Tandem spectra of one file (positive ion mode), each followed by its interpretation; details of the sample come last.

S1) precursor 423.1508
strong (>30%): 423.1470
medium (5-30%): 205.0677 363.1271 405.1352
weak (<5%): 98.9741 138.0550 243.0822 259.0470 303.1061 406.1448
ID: C15H28NaO12+; most likely C15H28O12 as [M+Na]+. No structure assigned. This scan alone may not settle the call. Observed at 19 s.
Peak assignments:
- 423.1470 C15H28NaO12+ (precursor)
- 405.1352 C15H26NaO11+
- 303.1061 C13H19O8+
- 243.0822 C9H16NaO6+
- 205.0677 C6H14NaO6+

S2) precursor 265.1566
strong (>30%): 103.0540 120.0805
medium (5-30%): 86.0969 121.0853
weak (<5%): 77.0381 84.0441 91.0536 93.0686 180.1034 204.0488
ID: Likely Phenylalanylvaline, CC(C)C(NC(=O)C(N)Cc1ccccc1)C(=O)O or a close isomer (C14H20N2O3, [M+H]+). Likely class: Carboxylic acids and derivatives. Observed at 104 s.
Ranked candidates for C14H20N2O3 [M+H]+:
- 75% Phenylalanylvaline, CC(C)C(NC(=O)C(N)Cc1ccccc1)C(=O)O
- 25% none of these
Peak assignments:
- 120.0805 C8H10N+
- 103.0540 C8H7+
- 91.0536 C7H7+
- 86.0969 C5H12N+

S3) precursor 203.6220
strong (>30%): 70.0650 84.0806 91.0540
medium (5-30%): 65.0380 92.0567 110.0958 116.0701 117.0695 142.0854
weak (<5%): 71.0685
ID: No formula scored well. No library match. Observed at 134 s.

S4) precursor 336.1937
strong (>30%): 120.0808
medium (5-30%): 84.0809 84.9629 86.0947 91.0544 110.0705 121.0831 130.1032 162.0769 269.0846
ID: Low-mass fragments fit 120.0808 C8H10N+, 110.0705 C5H8N3+, 91.0544 C7H7+, 84.0809 C5H10N+. Often a marker: 120.0808 (phenylalanine immonium); isomers are possible. No formula scored well. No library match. Observed at 169 s.

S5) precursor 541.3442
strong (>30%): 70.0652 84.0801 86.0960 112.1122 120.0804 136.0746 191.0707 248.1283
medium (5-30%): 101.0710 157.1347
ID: Tentative composition C30H45N4O5+. This scan alone may not settle the call. Observed at 177 s.
Peak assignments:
- 248.1283 C14H18NO3+
- 191.0707 C11H11O3+
- 136.0746 C8H10NO+
- 120.0804 C8H10N+
- 112.1122 C7H14N+
- 101.0710 C4H9N2O+
- 86.0960 C5H12N+
- 84.0801 C5H10N+
- 70.0652 C4H8N+

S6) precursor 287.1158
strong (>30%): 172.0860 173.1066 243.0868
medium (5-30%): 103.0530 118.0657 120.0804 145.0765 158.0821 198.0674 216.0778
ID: [M+H]+ of C14H14N4O3, probably 10-(2-hydroxyethyl)-7,8-dimethylbenzo[g]pteridine-2,4-dione, Cc1cc2nc3c(=O)[nH]c(=O)nc-3n(CCO)c2cc1C. Observed at 181 s.
Ranked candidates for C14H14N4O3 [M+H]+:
- 75% 10-(2-hydroxyethyl)-7,8-dimethylbenzo[g]pteridine-2,4-dione, Cc1cc2nc3c(=O)[nH]c(=O)nc-3n(CCO)c2cc1C
- 25% none of these
Peak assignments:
- 243.0868 C12H11N4O2+
- 173.1066 C11H13N2+
- 172.0860 C10H10N3+
- 145.0765 C9H9N2+
- 120.0804 C8H10N+
- 118.0657 C8H8N+
- 103.0530 C8H7+

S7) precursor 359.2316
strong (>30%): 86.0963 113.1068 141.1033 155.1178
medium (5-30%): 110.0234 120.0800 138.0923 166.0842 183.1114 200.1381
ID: C16H31N4O5+; most likely C16H30N4O5 as [M+H]+. No structure assigned. Observed at 184 s.
Ranked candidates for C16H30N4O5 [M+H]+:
- 30% Asn-Leu-Leu, CC(C)CC(NC(=O)C(CC(C)C)NC(=O)C(N)CC(N)=O)C(=O)O
- 70% none of these
Peak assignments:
- 200.1381 C9H18N3O2+
- 155.1178 C8H15N2O+
- 120.0800 C8H10N+
- 113.1068 C6H13N2+
- 110.0234 C5H4NO2+
- 86.0963 C5H12N+

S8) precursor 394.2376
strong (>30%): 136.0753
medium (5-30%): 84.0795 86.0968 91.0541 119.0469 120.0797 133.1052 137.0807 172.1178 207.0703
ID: [M+H]+ of C20H31N3O5; a weak lead is Tyr-Val-Leu, CC(C)CC(NC(=O)C(NC(=O)C(N)Cc1ccc(O)cc1)C(C)C)C(=O)O or something close to it. Observed at 185 s.
Ranked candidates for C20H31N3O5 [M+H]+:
- 15% Tyr-Val-Ile, CCC(C)C(NC(=O)C(NC(=O)C(N)Cc1ccc(O)cc1)C(C)C)C(=O)O
- 9% Tyr-Val-Leu, CC(C)CC(NC(=O)C(NC(=O)C(N)Cc1ccc(O)cc1)C(C)C)C(=O)O
- 9% Tyr-Ile-Val, CCC(C)C(NC(=O)C(N)Cc1ccc(O)cc1)C(=O)NC(C(=O)O)C(C)C
- 9% Tyr-Leu-Val, CC(C)CC(NC(=O)C(N)Cc1ccc(O)cc1)C(=O)NC(C(=O)O)C(C)C
- 4% Leu-Tyr-Val, CC(C)CC(N)C(=O)NC(Cc1ccc(O)cc1)C(=O)NC(C(=O)O)C(C)C
- 54% none of these
Peak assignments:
- 136.0753 C8H10NO+
- 120.0797 C8H10N+
- 119.0469 C6H5N3+•
- 91.0541 C7H7+
- 86.0968 C5H12N+

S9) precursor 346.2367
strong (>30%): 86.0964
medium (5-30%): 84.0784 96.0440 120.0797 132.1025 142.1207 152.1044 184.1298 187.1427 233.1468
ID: Tentative composition C16H32N3O5+. The call may need more than this one scan. Observed at 187 s.
Peak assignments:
- 187.1427 C9H19N2O2+
- 132.1025 C6H14NO2+
- 120.0797 C8H10N+
- 96.0440 C5H6NO+
- 86.0964 C5H12N+

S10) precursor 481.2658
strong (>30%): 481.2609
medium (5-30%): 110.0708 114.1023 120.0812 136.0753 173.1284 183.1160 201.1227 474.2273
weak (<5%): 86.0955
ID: Low-mass fragments fit 136.0753 C8H10NO+, 120.0812 C8H10N+, 114.1023 C5H12N3+, 110.0708 C5H8N3+, 86.0955 C5H12N+. Often a marker: 136.0753 (tyrosine immonium), 120.0812 (phenylalanine immonium), 110.0708 (histidine immonium); isomers are possible. No formula scored well. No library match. Observed at 189 s.

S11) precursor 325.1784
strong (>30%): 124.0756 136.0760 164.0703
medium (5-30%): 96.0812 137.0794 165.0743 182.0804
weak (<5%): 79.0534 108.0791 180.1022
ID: Tentative composition C16H25N2O5+. The call may need more than this one scan. Observed at 190 s.
Peak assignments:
- 182.0804 C9H12NO3+
- 164.0703 C9H10NO2+
- 136.0760 C8H10NO+
- 124.0756 C7H10NO+
- 96.0812 C6H10N+

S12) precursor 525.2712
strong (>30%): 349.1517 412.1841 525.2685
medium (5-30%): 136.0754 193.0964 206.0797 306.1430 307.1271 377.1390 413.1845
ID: Low-mass fragments fit 136.0754 C8H10NO+. Often a marker: 136.0754 (tyrosine immonium); isomers are possible. No formula scored well. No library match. Observed at 192 s.

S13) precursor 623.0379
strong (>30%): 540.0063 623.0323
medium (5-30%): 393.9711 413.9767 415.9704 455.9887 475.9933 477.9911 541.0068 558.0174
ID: Reads as inorganic or metal-containing ion. This scan alone may not settle the call. Observed at 194 s.

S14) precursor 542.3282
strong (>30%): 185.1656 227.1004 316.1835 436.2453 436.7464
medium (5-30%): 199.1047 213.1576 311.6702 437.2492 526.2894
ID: No formula scored well. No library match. Observed at 200 s.

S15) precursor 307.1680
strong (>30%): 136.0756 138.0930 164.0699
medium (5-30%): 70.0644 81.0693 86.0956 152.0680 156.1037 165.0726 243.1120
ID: Ion formula C16H23N2O4+; adduct and structure open. This scan alone may not settle the call. Observed at 200 s.
Peak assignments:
- 243.1120 C14H15N2O2+
- 164.0699 C9H10NO2+
- 136.0756 C8H10NO+
- 86.0956 C5H12N+
- 81.0693 C6H9+
- 70.0644 C4H8N+

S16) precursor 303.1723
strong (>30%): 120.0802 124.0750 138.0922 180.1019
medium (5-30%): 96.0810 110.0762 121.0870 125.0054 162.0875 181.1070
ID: C17H23N2O3+; most likely C17H22N2O3 as [M+H]+. No structure assigned. Observed at 207 s.
Peak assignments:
- 180.1019 C10H14NO2+
- 124.0750 C7H10NO+
- 120.0802 C8H10N+
- 96.0810 C6H10N+

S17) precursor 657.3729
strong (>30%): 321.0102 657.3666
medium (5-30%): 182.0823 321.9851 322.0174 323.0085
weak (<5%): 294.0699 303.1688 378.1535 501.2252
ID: Ion formula C28H58NaO15+; adduct and structure open. This ion alone may not settle the call. Observed at 210 s.

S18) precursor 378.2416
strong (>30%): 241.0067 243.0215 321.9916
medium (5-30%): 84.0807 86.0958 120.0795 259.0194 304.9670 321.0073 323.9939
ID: Ion formula C20H32N3O4+; adduct and structure open. This scan alone may not settle the call. Some main peaks are unassigned, so the spectrum may be mixed. Observed at 210 s.

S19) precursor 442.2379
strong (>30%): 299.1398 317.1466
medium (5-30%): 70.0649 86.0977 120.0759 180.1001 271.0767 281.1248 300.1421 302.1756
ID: Tentative composition C24H32N3O5+. Observed at 213 s.
Peak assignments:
- 302.1756 C18H24NO3+
- 299.1398 C17H19N2O3+
- 281.1248 C14H19NO5+•
- 120.0759 C3H10N3O2+
- 70.0649 C4H8N+

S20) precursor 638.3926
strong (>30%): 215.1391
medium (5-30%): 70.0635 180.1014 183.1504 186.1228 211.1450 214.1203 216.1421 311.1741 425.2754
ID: C30H52N7O8+; most likely C30H51N7O8 as [M+H]+. No structure assigned. Observed at 214 s.
Peak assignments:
- 425.2754 C21H37N4O5+
- 311.1741 C19H23N2O2+
- 215.1391 C10H19N2O3+
- 186.1228 C8H16N3O2+
- 180.1014 C10H14NO2+

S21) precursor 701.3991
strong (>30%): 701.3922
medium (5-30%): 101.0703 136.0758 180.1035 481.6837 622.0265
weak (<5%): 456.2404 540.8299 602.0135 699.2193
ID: Ion formula C30H62NaO16+; adduct and structure open. This ion alone may not settle the call. Observed at 214 s.

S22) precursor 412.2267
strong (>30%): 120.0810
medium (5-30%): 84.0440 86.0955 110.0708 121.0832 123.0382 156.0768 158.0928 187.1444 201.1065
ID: Tentative composition C23H30N3O4+. Observed at 221 s.
Ranked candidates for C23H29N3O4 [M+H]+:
- 23% Phe-Val-Phe, CC(C)C(NC(=O)C(N)Cc1ccccc1)C(=O)NC(Cc1ccccc1)C(=O)O
- 9% Phe-Phe-Val, CC(C)C(NC(=O)C(Cc1ccccc1)NC(=O)C(N)Cc1ccccc1)C(=O)O
- 7% Val-Phe-Phe, CC(C)C(N)C(=O)NC(Cc1ccccc1)C(=O)NC(Cc1ccccc1)C(=O)O
- 61% none of these
Peak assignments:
- 187.1444 C9H19N2O2+
- 158.0928 C6H12N3O2+
- 156.0768 C6H10N3O2+
- 120.0810 C8H10N+
- 110.0708 C5H8N3+
- 86.0955 C5H12N+
- 84.0440 C4H6NO+

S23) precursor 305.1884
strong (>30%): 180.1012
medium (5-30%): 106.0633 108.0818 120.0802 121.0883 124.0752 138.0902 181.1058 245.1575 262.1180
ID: Ion formula C17H25N2O3+; adduct and structure open. This scan alone may not settle the call. Observed at 224 s.
Peak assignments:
- 180.1012 C10H14NO2+
- 138.0902 C8H12NO+
- 124.0752 C7H10NO+
- 120.0802 C8H10N+

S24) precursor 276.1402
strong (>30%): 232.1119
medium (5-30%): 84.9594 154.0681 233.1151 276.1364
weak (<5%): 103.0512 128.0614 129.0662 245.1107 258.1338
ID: Tentative formulas, best first: C19H18NO+ (score 0.79, explains 38%). If right, neutral C19H17NO, [M+H]+. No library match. Observed at 225 s.

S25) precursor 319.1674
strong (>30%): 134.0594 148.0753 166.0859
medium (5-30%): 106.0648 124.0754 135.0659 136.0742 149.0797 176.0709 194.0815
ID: C17H23N2O4+; most likely C17H22N2O4 as [M+H]+. No structure assigned. Observed at 229 s.
Peak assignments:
- 194.0815 C10H12NO3+
- 176.0709 C10H10NO2+
- 166.0859 C9H12NO2+
- 148.0753 C9H10NO+
- 134.0594 C8H8NO+
- 124.0754 C7H10NO+
- 106.0648 C7H8N+

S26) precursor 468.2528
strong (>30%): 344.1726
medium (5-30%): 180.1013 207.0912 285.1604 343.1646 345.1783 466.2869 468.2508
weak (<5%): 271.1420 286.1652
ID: Tentative composition C26H34N3O5+. This scan alone may not settle the call. Observed at 229 s.
Peak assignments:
- 468.2508 C26H34N3O5+ (precursor)
- 344.1726 C19H24N2O4+•
- 343.1646 C19H23N2O4+
- 285.1604 C17H21N2O2+
- 207.0912 C14H11N2+
- 180.1013 C10H14NO2+

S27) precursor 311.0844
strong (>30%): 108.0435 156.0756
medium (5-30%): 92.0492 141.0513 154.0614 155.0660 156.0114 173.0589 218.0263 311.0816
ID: [M+H]+ of C12H14N4O4S, probably Sulfadimethoxine, COc1cc(NS(=O)(=O)c2ccc(N)cc2)nc(OC)n1. Observed at 232 s.
Ranked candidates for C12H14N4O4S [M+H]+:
- 77% Sulfadimethoxine, COc1cc(NS(=O)(=O)c2ccc(N)cc2)nc(OC)n1
- 9% sulphamoprine, COc1cc(OC)nc(NS(=O)(=O)c2ccc(N)cc2)n1
- 5% Sulfadoxine, COc1ncnc(NS(=O)(=O)c2ccc(N)cc2)c1OC
- 9% none of these
Peak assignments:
- 311.0816 C12H15N4O4S+ (precursor)
- 218.0263 C11H8NO2S+
- 156.0756 C6H10N3O2+ from *Nc1cc(OC)nc(OC)n1
- 156.0114 C6H6NO2S+ from *S(=O)(=O)c1ccc(N)cc1
- 154.0614 C6H8N3O2+ from *Nc1cc(OC)nc(OC)n1
- 108.0435 C6H6NO+
- 92.0492 C6H6N+ from *c1ccc(N)cc1

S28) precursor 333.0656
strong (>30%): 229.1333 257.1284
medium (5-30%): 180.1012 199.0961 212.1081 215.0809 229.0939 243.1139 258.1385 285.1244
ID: Ion formula C12H14N4NaO4S+; adduct and structure open. This ion alone may not settle the call. Some main peaks are unassigned, so the spectrum may be mixed. Observed at 234 s.

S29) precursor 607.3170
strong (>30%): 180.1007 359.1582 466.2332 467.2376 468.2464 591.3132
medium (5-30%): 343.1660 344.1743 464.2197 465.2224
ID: Tentative composition C33H43N4O7+. Likely class: Tetrapyrroles and derivatives. Observed at 234 s.
Peak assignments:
- 468.2464 C26H34N3O5+
- 466.2332 C26H32N3O5+
- 464.2197 C31H30NO3+
- 359.1582 C19H23N2O5+
- 344.1743 C22H22N3O+
- 343.1660 C19H23N2O4+
- 180.1007 C10H14NO2+

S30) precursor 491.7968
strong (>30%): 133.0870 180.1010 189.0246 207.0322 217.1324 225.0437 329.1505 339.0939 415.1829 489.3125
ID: No formula scored well. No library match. Observed at 234 s.

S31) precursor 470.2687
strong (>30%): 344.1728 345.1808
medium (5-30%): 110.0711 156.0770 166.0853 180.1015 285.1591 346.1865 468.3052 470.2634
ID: Tentative formulas, best first: C26H36N3O5+ (score 0.17, explains 79%). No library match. Observed at 235 s.

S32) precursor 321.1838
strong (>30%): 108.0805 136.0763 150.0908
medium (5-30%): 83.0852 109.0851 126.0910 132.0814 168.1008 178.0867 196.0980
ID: C17H25N2O4+; most likely C17H24N2O4 as [M+H]+. No structure assigned. This scan alone may not settle the call. Observed at 238 s.
Peak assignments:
- 178.0867 C10H12NO2+
- 168.1008 C9H14NO2+
- 150.0908 C9H12NO+
- 136.0763 C8H10NO+
- 132.0814 C9H10N+
- 126.0910 C7H12NO+
- 108.0805 C7H10N+
- 83.0852 C6H11+

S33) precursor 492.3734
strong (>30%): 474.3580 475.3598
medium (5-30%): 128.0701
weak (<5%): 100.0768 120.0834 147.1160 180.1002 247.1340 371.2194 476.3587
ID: C29H50NO5+; most likely C29H49NO5 as [M+H]+. No structure assigned. Observed at 238 s.
Peak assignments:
- 474.3580 C29H48NO4+
- 147.1160 C11H15+
- 128.0701 C6H10NO2+

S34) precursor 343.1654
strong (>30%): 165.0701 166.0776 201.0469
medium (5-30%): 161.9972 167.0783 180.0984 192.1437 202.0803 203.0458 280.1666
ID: C17H24N2NaO4+; most likely C17H24N2O4 as [M+Na]+. No structure assigned. This ion alone may not settle the call. Observed at 238 s.
Peak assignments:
- 180.0984 C8H15NNaO2+
- 166.0776 C13H10+•
- 165.0701 C13H9+

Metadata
Organism: Homo sapiens
MS platform: maXis
Preparation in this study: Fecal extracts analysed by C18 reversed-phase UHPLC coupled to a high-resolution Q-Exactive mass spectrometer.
Material: feces
Clinical group: Crohn's disease
Study: IBD Severity Part 2 Human Samples
Tags: Human, IBD, Fecal, Serum
